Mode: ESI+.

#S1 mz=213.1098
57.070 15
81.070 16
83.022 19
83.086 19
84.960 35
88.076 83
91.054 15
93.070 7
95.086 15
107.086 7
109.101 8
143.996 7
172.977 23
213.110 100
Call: Best ion formula, uncertain: C9H18NaO4+. This ion alone may not settle the call. It comes off at 2.6 min.

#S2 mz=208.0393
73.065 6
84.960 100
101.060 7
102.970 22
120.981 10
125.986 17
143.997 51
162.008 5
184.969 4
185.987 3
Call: Reads as calcium adduct ion (CaC7H10N3O2+). Confidence 0.80. It comes off at 2.6 min.

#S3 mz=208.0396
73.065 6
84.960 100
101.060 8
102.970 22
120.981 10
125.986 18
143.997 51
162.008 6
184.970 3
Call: Reads as calcium adduct ion (CaC7H10N3O2+). Confidence 0.80. It comes off at 2.8 min.

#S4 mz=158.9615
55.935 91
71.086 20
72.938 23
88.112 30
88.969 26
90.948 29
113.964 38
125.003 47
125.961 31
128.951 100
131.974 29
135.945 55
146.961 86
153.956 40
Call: Likely inorganic or metal-containing ion. Confidence 0.80. It comes off at 2.5 min.

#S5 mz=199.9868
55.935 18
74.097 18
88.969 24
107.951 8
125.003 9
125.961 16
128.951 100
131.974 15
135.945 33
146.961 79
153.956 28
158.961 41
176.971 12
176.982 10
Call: Likely inorganic or metal-containing ion. Confidence 0.80. It comes off at 2.5 min.

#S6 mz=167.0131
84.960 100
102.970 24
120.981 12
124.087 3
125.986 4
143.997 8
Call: Likely inorganic or metal-containing ion. Confidence 0.80. It comes off at 2.7 min.

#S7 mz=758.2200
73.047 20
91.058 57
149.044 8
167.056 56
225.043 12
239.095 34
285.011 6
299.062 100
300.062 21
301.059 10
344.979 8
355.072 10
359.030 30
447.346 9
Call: Likely siloxane background ion. Confidence 0.95. It comes off at 2.6 min.

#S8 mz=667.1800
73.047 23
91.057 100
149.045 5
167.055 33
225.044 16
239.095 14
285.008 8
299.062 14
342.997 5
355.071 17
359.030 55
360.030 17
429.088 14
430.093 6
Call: Likely siloxane background ion. Confidence 0.95. It comes off at 2.6 min.

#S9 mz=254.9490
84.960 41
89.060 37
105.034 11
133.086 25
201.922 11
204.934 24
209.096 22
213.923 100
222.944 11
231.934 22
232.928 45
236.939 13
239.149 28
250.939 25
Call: Likely inorganic or metal-containing ion. Confidence 0.80. It comes off at 2.4 min.

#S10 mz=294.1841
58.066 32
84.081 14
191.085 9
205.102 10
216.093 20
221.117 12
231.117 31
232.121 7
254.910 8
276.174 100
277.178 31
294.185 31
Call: [M+H]+ of C20H23NO, probably E-10-Hydroxyamitriptyline, CN(C)CCC=C1c2ccccc2CC(O)c2ccccc21. Confidence 0.72. It comes off at 2.7 min.
Ranked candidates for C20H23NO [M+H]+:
- 72% E-10-Hydroxyamitriptyline, CN(C)CCC=C1c2ccccc2CC(O)c2ccccc21
- 5% CN(C)CCCC1(O)c2ccccc2C=Cc2ccccc21
- 23% not listed

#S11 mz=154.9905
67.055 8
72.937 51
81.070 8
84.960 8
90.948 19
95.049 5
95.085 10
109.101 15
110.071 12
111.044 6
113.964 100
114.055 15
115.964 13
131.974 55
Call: Reads as iron adduct ion (FeC4H7N2O+). This scan alone may not settle the call. Confidence 0.94. It comes off at 2.7 min.

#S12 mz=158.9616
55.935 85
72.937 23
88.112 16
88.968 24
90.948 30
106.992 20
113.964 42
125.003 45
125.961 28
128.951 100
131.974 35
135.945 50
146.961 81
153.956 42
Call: Likely inorganic or metal-containing ion. Confidence 0.80. It comes off at 2.7 min.

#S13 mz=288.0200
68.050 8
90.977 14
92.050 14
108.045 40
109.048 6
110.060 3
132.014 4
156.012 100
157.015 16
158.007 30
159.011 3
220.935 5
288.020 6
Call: Tentatively Cc1onc(NS(=O)(=O)c2ccc(N)cc2)c1Cl (C10H10ClN3O3S, [M+H]+). Confidence 0.67. It comes off at 2.6 min.
Ranked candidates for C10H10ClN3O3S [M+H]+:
- 67% Cc1onc(NS(=O)(=O)c2ccc(N)cc2)c1Cl
- 33% not listed

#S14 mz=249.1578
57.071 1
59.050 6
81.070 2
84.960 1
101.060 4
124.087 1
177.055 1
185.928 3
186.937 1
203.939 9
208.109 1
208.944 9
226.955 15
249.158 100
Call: Likely inorganic or metal-containing ion. Confidence 0.80. It comes off at 2.7 min.

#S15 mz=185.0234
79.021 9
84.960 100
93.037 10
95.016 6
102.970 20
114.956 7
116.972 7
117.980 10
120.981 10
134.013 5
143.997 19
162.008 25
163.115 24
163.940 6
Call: Reads as calcium adduct ion (CaC5H9N2O3+). This scan alone may not settle the call. Confidence 0.91. It comes off at 2.6 min.

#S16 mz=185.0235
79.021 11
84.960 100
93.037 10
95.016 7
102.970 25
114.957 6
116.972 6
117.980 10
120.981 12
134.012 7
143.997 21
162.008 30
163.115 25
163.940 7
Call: Reads as calcium adduct ion (CaC5H9N2O3+). This scan alone may not settle the call. Confidence 0.91. It comes off at 2.7 min.

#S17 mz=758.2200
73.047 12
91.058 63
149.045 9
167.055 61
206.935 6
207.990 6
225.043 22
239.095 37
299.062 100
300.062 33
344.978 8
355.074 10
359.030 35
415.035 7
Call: Likely siloxane background ion. Confidence 0.95. It comes off at 2.4 min.

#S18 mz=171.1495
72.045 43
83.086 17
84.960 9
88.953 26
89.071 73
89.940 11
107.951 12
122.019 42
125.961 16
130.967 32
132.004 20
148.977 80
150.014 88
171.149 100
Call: Best ion formula, uncertain: C9H19N2O+. This scan alone may not settle the call. Some main peaks are unassigned, so the spectrum may be mixed. It comes off at 2.5 min.

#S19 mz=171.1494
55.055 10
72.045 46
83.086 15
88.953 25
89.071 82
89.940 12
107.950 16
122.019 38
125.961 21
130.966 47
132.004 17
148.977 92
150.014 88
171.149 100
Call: Fragments with one fitting formula: 89.071 C3H9N2O+, 83.086 C6H11+, 72.045 C3H6NO+. It comes off at 2.4 min.

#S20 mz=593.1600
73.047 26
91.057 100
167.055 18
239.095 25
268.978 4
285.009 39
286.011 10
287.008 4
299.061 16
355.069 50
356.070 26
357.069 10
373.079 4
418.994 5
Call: Likely siloxane background ion. Confidence 0.95. It comes off at 2.4 min.

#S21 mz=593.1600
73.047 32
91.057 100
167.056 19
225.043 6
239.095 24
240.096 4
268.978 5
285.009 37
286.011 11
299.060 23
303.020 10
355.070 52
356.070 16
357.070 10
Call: Likely siloxane background ion. Confidence 0.95. It comes off at 2.6 min.

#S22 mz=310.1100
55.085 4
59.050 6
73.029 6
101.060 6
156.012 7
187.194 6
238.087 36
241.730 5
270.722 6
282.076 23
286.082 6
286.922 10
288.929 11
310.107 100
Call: Fragments with one fitting formula: 73.029 C3H5O2+, 59.050 C3H7O+. It comes off at 2.4 min.

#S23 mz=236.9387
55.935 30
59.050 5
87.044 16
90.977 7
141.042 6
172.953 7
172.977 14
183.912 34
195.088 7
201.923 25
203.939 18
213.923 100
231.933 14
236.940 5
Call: Likely inorganic or metal-containing ion. Confidence 0.80. It comes off at 2.6 min.

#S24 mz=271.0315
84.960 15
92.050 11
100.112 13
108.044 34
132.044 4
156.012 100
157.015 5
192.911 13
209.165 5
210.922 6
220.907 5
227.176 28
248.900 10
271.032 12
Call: [M+H]+ of C9H10N4O2S2, probably sulfamethizole, Cc1nnc(NS(=O)(=O)c2ccc(N)cc2)s1. Class: Benzene and substituted derivatives. Confidence 0.76. It comes off at 2.6 min.
Ranked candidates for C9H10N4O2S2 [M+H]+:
- 76% sulfamethizole, Cc1nnc(NS(=O)(=O)c2ccc(N)cc2)s1
- 7% Cc1nsc(NS(=O)(=O)c2ccc(N)cc2)n1
- 17% not listed

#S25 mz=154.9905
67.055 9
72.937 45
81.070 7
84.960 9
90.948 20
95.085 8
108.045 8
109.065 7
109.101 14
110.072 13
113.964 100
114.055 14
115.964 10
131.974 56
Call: Likely inorganic or metal-containing ion. Confidence 0.80. It comes off at 2.5 min.

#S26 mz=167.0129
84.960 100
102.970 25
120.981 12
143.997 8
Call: Likely inorganic or metal-containing ion. Confidence 0.80. It comes off at 2.4 min.

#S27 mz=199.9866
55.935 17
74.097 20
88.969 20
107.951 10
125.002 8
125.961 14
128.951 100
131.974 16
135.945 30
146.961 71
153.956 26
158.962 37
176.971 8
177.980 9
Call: Likely inorganic or metal-containing ion. Confidence 0.80. It comes off at 2.7 min.

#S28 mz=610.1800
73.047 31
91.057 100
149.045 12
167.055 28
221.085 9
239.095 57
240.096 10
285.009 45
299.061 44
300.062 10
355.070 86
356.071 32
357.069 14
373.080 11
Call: Likely siloxane background ion. Confidence 0.95. It comes off at 2.3 min.

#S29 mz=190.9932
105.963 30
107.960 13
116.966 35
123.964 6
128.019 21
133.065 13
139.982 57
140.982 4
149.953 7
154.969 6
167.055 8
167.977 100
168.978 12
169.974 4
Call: Likely inorganic or metal-containing ion. Confidence 0.80. It comes off at 2.3 min.

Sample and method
Instrument: Q Exactive
Preparation in this study: Thermo Vanquish UHPLC coupled to Q Exactive, data-dependent acquisition, positive ionisation mode.
Run details: run type: standard; method: Q Exactive, Vanquish, DDA, positive mode; material: standard mix
Project: cyclic peptide 94NPD2 - positive mode
